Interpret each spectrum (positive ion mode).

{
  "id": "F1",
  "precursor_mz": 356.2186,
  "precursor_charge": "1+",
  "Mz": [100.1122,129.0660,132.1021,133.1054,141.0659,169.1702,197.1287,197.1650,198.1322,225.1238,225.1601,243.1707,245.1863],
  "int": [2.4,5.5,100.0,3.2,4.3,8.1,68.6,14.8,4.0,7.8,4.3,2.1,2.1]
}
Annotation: Ion C17H30N3O5+, likely [M+H]+ of C17H29N3O5; structure open. (p = 0.90). RT = 3.4 min.
Peak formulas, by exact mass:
225.1601 = C12H21N2O2+
225.1238 = C11H17N2O3+
197.1650 = C11H21N2O+
197.1287 = C10H17N2O2+
169.1702 = C10H21N2+
141.0659 = C6H9N2O2+
132.1021 = C6H14NO2+
129.0660 = C5H9N2O2+

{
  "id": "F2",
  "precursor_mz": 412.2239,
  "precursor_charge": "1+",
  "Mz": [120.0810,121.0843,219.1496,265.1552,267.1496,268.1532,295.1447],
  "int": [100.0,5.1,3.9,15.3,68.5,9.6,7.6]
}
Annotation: Likely Phe-Phe-Val, CC(C)C(NC(=O)C(Cc1ccccc1)NC(=O)C(N)Cc1ccccc1)C(=O)O or a close isomer (C23H29N3O4, [M+H]+). Class: Carboxylic acids and derivatives. (p = 0.73). RT = 3.4 min.
Possible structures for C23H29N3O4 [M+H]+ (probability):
73% Phe-Phe-Val, CC(C)C(NC(=O)C(Cc1ccccc1)NC(=O)C(N)Cc1ccccc1)C(=O)O
27% none of these
Peak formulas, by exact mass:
295.1447 = C18H19N2O2+
267.1496 = C17H19N2O+
265.1552 = C14H21N2O3+

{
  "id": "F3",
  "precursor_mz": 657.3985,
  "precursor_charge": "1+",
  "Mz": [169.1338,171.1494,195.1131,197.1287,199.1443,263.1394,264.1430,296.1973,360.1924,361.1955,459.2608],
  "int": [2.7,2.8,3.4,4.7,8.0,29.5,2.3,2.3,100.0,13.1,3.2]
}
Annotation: Likely CC(C)C(N)C(=O)NC(C(=O)NC(C(=O)N1CCCC1C(=O)N1CCCC1C(=O)NC(Cc1ccccc1)C(=O)O)C(C)C)C(C)C or a close isomer (C34H52N6O7, [M+H]+). Class: Polypeptides. (p = 0.72). RT = 3.5 min.
Possible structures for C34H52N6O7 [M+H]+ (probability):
72% CC(C)C(N)C(=O)NC(C(=O)NC(C(=O)N1CCCC1C(=O)N1CCCC1C(=O)NC(Cc1ccccc1)C(=O)O)C(C)C)C(C)C
28% none of these
Peak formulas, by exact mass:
360.1924 = C19H26N3O4+
263.1394 = C14H19N2O3+
199.1443 = C10H19N2O2+
197.1287 = C10H17N2O2+

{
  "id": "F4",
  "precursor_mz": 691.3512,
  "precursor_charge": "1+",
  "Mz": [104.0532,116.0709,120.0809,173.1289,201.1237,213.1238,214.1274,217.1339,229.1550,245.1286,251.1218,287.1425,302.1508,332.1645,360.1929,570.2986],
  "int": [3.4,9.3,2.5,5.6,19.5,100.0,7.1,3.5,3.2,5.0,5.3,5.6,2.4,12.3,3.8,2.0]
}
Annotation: Tentative composition C33H51N6O8S+. Class: Polypeptides. (p = 0.89). RT = 3.6 min.
Peak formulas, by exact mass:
251.1218 = C13H19N2OS+
245.1286 = C14H17N2O2+
213.1238 = C10H17N2O3+
201.1237 = C9H17N2O3+
173.1289 = C8H17N2O2+
116.0709 = C5H10NO2+

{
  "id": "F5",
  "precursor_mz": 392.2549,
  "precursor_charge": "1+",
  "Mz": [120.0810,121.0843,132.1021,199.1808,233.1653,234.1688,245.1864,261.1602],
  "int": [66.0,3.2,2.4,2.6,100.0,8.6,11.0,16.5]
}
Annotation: [M+H]+ of C21H33N3O4; a weak lead is Phe-Leu-Leu, CC(C)CC(NC(=O)C(CC(C)C)NC(=O)C(N)Cc1ccccc1)C(=O)O or something close to it. Class: Polypeptides. (p = 0.53). RT = 3.6 min.
Possible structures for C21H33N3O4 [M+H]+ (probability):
34% Phe-Leu-Leu, CC(C)CC(NC(=O)C(CC(C)C)NC(=O)C(N)Cc1ccccc1)C(=O)O
14% Phe-Leu-Ile, CCC(C)C(NC(=O)C(CC(C)C)NC(=O)C(N)Cc1ccccc1)C(=O)O
8% Phe-Ile-Leu, CCC(C)C(NC(=O)C(N)Cc1ccccc1)C(=O)NC(CC(C)C)C(=O)O
5% Phe-Ile-Ile, CCC(C)C(NC(=O)C(NC(=O)C(N)Cc1ccccc1)C(C)CC)C(=O)O
39% none of these
Peak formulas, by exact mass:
261.1602 = C15H21N2O2+
245.1864 = C12H25N2O3+
233.1653 = C14H21N2O+

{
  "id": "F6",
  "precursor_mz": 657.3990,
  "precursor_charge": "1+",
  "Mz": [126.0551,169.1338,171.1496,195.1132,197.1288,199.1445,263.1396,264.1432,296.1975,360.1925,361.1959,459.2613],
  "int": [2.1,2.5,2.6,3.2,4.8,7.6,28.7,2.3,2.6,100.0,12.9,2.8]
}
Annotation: Likely CC(C)C(N)C(=O)NC(C(=O)NC(C(=O)N1CCCC1C(=O)N1CCCC1C(=O)NC(Cc1ccccc1)C(=O)O)C(C)C)C(C)C or a close isomer (C34H52N6O7, [M+H]+). Class: Polypeptides. (p = 0.72). RT = 3.7 min.
Possible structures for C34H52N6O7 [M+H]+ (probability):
72% CC(C)C(N)C(=O)NC(C(=O)NC(C(=O)N1CCCC1C(=O)N1CCCC1C(=O)NC(Cc1ccccc1)C(=O)O)C(C)C)C(C)C
28% none of these
Peak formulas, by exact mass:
360.1925 = C19H26N3O4+
263.1396 = C14H19N2O3+
199.1445 = C10H19N2O2+
197.1288 = C10H17N2O2+

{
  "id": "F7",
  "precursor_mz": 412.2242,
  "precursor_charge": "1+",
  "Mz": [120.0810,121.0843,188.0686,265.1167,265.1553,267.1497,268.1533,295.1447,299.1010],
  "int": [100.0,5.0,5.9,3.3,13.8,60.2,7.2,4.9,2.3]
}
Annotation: Likely Phe-Phe-Val, CC(C)C(NC(=O)C(Cc1ccccc1)NC(=O)C(N)Cc1ccccc1)C(=O)O or a close isomer (C23H29N3O4, [M+H]+). (p = 0.73). RT = 3.7 min.
Possible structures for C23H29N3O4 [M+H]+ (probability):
73% Phe-Phe-Val, CC(C)C(NC(=O)C(Cc1ccccc1)NC(=O)C(N)Cc1ccccc1)C(=O)O
27% none of these
Peak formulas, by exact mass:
295.1447 = C18H19N2O2+
267.1497 = C17H19N2O+
265.1553 = C14H21N2O3+

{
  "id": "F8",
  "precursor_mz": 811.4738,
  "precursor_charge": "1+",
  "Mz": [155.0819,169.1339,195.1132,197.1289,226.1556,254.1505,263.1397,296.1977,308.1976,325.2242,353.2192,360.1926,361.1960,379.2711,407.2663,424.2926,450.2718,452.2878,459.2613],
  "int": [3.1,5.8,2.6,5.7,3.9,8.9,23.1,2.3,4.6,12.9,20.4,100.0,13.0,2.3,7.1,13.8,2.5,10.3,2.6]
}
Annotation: Tentative composition C41H63N8O9+. (p = 0.76). RT = 3.7 min.
Peak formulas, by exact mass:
452.2878 = C22H38N5O5+
424.2926 = C21H38N5O4+
325.2242 = C16H29N4O3+
308.1976 = C16H26N3O3+
263.1397 = C14H19N2O3+
254.1505 = C12H20N3O3+
197.1289 = C10H17N2O2+
169.1339 = C9H17N2O+

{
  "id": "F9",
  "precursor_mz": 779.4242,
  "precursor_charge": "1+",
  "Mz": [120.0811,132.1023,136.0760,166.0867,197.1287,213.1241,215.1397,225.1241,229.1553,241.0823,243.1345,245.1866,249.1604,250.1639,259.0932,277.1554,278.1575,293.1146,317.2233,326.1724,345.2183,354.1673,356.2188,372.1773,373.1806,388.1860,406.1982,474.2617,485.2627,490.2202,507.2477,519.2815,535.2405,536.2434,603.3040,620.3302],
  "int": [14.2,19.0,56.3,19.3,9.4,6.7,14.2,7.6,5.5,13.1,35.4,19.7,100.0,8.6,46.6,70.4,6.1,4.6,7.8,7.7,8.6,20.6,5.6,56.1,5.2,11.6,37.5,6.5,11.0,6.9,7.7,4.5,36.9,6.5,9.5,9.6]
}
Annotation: Fragments with one fitting formula: 166.0867 C9H12NO2+, 132.1023 C6H14NO2+. RT = 3.7 min

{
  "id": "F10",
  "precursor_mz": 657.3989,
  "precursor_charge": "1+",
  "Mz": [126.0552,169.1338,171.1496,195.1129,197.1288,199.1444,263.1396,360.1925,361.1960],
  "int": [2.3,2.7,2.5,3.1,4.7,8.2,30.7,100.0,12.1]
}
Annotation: Likely CC(C)C(N)C(=O)NC(C(=O)NC(C(=O)N1CCCC1C(=O)N1CCCC1C(=O)NC(Cc1ccccc1)C(=O)O)C(C)C)C(C)C or a close isomer (C34H52N6O7, [M+H]+). Class: Polypeptides. (p = 0.72). RT = 3.8 min.
Possible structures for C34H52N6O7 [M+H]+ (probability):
72% CC(C)C(N)C(=O)NC(C(=O)NC(C(=O)N1CCCC1C(=O)N1CCCC1C(=O)NC(Cc1ccccc1)C(=O)O)C(C)C)C(C)C
28% none of these
Peak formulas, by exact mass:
360.1925 = C19H26N3O4+
263.1396 = C14H19N2O3+
199.1444 = C10H19N2O2+
197.1288 = C10H17N2O2+

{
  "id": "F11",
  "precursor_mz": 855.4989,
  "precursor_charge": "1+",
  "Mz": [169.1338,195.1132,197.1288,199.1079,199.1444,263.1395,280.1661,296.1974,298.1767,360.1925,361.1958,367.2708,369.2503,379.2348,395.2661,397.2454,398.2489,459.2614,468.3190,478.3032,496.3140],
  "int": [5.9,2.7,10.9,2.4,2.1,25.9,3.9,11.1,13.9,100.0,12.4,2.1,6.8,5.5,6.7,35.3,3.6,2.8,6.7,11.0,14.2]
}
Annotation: [M+H]+ of C43H66N8O10; a weak lead is CC(C)C(NC(=O)C(NC(=O)C1CCCN1C(=O)C(N)C(C)O)C(C)C)C(=O)NC(C(=O)N1CCCC1C(=O)N1CCCC1C(=O)NC(Cc1ccccc1)C(=O)O)C(C)C or something close to it. Class: Polypeptides. (p = 0.63). RT = 3.8 min.
Possible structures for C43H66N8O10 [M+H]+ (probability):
63% CC(C)C(NC(=O)C(NC(=O)C1CCCN1C(=O)C(N)C(C)O)C(C)C)C(=O)NC(C(=O)N1CCCC1C(=O)N1CCCC1C(=O)NC(Cc1ccccc1)C(=O)O)C(C)C
37% none of these
Peak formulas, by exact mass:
296.1974 = C15H26N3O3+
263.1395 = C14H19N2O3+
197.1288 = C10H17N2O2+
169.1338 = C9H17N2O+

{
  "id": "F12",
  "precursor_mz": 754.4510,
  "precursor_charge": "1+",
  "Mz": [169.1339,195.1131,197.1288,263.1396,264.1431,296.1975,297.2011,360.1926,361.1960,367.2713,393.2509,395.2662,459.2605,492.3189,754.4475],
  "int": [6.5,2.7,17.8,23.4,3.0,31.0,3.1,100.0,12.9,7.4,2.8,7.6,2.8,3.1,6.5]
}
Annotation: Ion C39H60N7O8+, likely [M+H]+ of C39H59N7O8; structure open. Class: Polypeptides. (p = 0.88). RT = 3.9 min.
Possible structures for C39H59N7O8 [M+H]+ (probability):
12% CC(C)C(N)C(=O)N1CCCC1C(=O)NC(C(=O)NC(C(=O)N1CCCC1C(=O)N1CCCC1C(=O)NC(Cc1ccccc1)C(=O)O)C(C)C)C(C)C (in silico)
88% none of these
Peak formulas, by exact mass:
754.4475 = C39H60N7O8+ (precursor)
395.2662 = C20H35N4O4+
367.2713 = C19H35N4O3+
296.1975 = C15H26N3O3+
263.1396 = C14H19N2O3+
197.1288 = C10H17N2O2+
169.1339 = C9H17N2O+

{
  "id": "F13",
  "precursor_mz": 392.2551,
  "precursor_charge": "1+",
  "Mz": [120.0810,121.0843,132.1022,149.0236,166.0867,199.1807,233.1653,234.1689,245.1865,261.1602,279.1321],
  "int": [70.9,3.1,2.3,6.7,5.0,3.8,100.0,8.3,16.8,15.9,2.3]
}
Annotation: [M+H]+ of C21H33N3O4; a weak lead is Phe-Leu-Leu, CC(C)CC(NC(=O)C(CC(C)C)NC(=O)C(N)Cc1ccccc1)C(=O)O or something close to it. Class: Polypeptides. (p = 0.53). RT = 3.9 min.
Possible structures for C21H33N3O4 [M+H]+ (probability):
34% Phe-Leu-Leu, CC(C)CC(NC(=O)C(CC(C)C)NC(=O)C(N)Cc1ccccc1)C(=O)O
14% Phe-Leu-Ile, CCC(C)C(NC(=O)C(CC(C)C)NC(=O)C(N)Cc1ccccc1)C(=O)O
8% Phe-Ile-Leu, CCC(C)C(NC(=O)C(N)Cc1ccccc1)C(=O)NC(CC(C)C)C(=O)O
5% Phe-Ile-Ile, CCC(C)C(NC(=O)C(NC(=O)C(N)Cc1ccccc1)C(C)CC)C(=O)O
39% none of these
Peak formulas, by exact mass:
261.1602 = C15H21N2O2+
245.1865 = C12H25N2O3+
233.1653 = C14H21N2O+
166.0867 = C9H12NO2+
149.0236 = C8H5O3+

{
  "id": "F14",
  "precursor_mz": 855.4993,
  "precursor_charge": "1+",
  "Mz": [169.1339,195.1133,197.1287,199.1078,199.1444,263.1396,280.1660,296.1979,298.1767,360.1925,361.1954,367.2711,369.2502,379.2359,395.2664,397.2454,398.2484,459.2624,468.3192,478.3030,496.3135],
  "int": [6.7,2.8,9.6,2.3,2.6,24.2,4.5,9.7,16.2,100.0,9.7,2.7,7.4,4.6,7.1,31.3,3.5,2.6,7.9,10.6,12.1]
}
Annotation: [M+H]+ of C43H66N8O10; a weak lead is CC(C)C(NC(=O)C(NC(=O)C1CCCN1C(=O)C(N)C(C)O)C(C)C)C(=O)NC(C(=O)N1CCCC1C(=O)N1CCCC1C(=O)NC(Cc1ccccc1)C(=O)O)C(C)C or something close to it. Class: Polypeptides. (p = 0.62). RT = 3.9 min.
Possible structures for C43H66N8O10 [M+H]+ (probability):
62% CC(C)C(NC(=O)C(NC(=O)C1CCCN1C(=O)C(N)C(C)O)C(C)C)C(=O)NC(C(=O)N1CCCC1C(=O)N1CCCC1C(=O)NC(Cc1ccccc1)C(=O)O)C(C)C
38% none of these
Peak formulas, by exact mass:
468.3192 = C23H42N5O5+
296.1979 = C15H26N3O3+
280.1660 = C14H22N3O3+
263.1396 = C14H19N2O3+
197.1287 = C10H17N2O2+
169.1339 = C9H17N2O+

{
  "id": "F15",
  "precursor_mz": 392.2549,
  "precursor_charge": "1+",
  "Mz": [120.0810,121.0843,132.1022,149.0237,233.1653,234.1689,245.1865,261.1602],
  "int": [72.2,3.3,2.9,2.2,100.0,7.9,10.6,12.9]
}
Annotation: [M+H]+ of C21H33N3O4; a weak lead is Phe-Leu-Leu, CC(C)CC(NC(=O)C(CC(C)C)NC(=O)C(N)Cc1ccccc1)C(=O)O or something close to it. Class: Polypeptides. (p = 0.53). RT = 4.0 min.
Possible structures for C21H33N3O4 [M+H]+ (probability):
34% Phe-Leu-Leu, CC(C)CC(NC(=O)C(CC(C)C)NC(=O)C(N)Cc1ccccc1)C(=O)O
14% Phe-Leu-Ile, CCC(C)C(NC(=O)C(CC(C)C)NC(=O)C(N)Cc1ccccc1)C(=O)O
8% Phe-Ile-Leu, CCC(C)C(NC(=O)C(N)Cc1ccccc1)C(=O)NC(CC(C)C)C(=O)O
5% Phe-Ile-Ile, CCC(C)C(NC(=O)C(NC(=O)C(N)Cc1ccccc1)C(C)CC)C(=O)O
39% none of these
Peak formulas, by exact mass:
261.1602 = C15H21N2O2+
245.1865 = C12H25N2O3+
233.1653 = C14H21N2O+

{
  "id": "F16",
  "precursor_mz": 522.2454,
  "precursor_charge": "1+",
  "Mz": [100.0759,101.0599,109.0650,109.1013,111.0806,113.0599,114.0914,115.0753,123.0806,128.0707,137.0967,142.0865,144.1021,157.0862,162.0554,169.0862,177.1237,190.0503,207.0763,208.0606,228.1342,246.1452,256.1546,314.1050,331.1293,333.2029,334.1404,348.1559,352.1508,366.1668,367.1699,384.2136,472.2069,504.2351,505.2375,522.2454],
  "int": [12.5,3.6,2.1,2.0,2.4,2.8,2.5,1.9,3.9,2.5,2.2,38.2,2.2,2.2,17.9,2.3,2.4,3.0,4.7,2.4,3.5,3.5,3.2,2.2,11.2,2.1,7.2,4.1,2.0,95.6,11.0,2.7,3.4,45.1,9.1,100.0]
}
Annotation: Tentative composition C26H32N7O5+. (p = 0.57). RT = 5.1 min.
Possible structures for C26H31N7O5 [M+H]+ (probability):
13% NC(=O)Nc1ccc(-c2nc(N3CC4CCC(C3)O4)c3cnn(C4CCC5(CC4O)OCCO5)c3n2)cc1 (in silico)
87% none of these
Peak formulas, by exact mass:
522.2454 = C26H32N7O5+ (precursor)
504.2351 = C26H30N7O4+ loss of H2O
366.1668 = C18H20N7O2+
207.0763 = C10H11N2O3+
162.0554 = C9H8NO2+
142.0865 = C7H12NO2+
123.0806 = C8H11O+
100.0759 = C5H10NO+

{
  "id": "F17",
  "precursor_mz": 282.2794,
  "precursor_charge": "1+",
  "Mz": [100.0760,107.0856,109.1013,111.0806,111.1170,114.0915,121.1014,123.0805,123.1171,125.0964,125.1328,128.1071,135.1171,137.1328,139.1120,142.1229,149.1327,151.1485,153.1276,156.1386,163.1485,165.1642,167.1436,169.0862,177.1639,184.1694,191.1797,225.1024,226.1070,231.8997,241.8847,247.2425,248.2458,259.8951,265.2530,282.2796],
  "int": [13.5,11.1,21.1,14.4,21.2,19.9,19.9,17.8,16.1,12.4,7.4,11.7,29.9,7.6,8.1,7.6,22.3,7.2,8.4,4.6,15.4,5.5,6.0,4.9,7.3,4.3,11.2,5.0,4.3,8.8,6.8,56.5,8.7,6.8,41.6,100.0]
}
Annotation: A weak lead: FA 18:1 amide, C18H35NO, [M+H]+. (p = 0.51). RT = 8.3 min.
Peak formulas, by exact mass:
282.2796 = C18H36NO+ (precursor)
265.2530 = C18H33O+ loss of NH3
247.2425 = C18H31+ loss of H2O + NH3
184.1694 = C11H22NO+ loss of C7H14
167.1436 = C11H19O+
165.1642 = C12H21+
156.1386 = C9H18NO+
153.1276 = C10H17O+
151.1485 = C11H19+
149.1327 = C11H17+
142.1229 = C8H16NO+
139.1120 = C9H15O+
137.1328 = C10H17+
135.1171 = C10H15+
128.1071 = C7H14NO+
125.1328 = C9H17+
125.0964 = C8H13O+
123.1171 = C9H15+
123.0805 = C8H11O+
121.1014 = C9H13+
114.0915 = C6H12NO+
111.1170 = C8H15+
111.0806 = C7H11O+
109.1013 = C8H13+
107.0856 = C8H11+
100.0760 = C5H10NO+

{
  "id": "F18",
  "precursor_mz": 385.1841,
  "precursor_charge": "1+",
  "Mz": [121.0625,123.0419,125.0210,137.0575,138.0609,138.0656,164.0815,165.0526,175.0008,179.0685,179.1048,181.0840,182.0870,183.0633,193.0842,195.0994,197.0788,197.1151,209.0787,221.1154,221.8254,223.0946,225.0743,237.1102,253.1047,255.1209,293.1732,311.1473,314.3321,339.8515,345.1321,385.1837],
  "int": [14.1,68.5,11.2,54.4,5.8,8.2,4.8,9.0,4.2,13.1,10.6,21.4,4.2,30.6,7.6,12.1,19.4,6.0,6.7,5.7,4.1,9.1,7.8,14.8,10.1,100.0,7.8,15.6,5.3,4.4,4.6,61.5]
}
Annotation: Tentative composition C17H30NaO8+. (p = 0.60). RT = 10.6 min.
Peak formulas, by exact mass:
385.1837 = C17H30NaO8+ (precursor)
311.1473 = C14H24NaO6+ loss of C3H6O2
293.1732 = C15H26NaO4+ loss of C2H4O4
255.1209 = C11H20NaO5+
253.1047 = C11H18NaO5+
237.1102 = C11H18NaO4+
225.0743 = C9H14NaO5+
223.0946 = C10H16NaO4+
221.1154 = C11H18NaO3+
209.0787 = C9H14NaO4+
197.1151 = C9H18NaO3+
197.0788 = C8H14NaO4+
195.0994 = C9H16NaO3+
193.0842 = C9H14NaO3+
183.0633 = C7H12NaO4+
181.0840 = C8H14NaO3+
179.1048 = C9H16NaO2+
179.0685 = C8H12NaO3+
165.0526 = C7H10NaO3+
137.0575 = C6H10NaO2+
125.0210 = C4H6NaO3+
123.0419 = C5H8NaO2+
121.0625 = C6H10NaO+

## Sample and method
Sample origin: Mycobacterium sp. OK887
Acquired on: Q Exactive
Sample metadata: strain: Mycobacterium sp. OK887; material: culture supernatant; medium: R2A; extract: methanol-water (1:1); method: C18 reverse phase, positive mode, Q Exactive
Dataset: Populus trees 153 microbial isolates
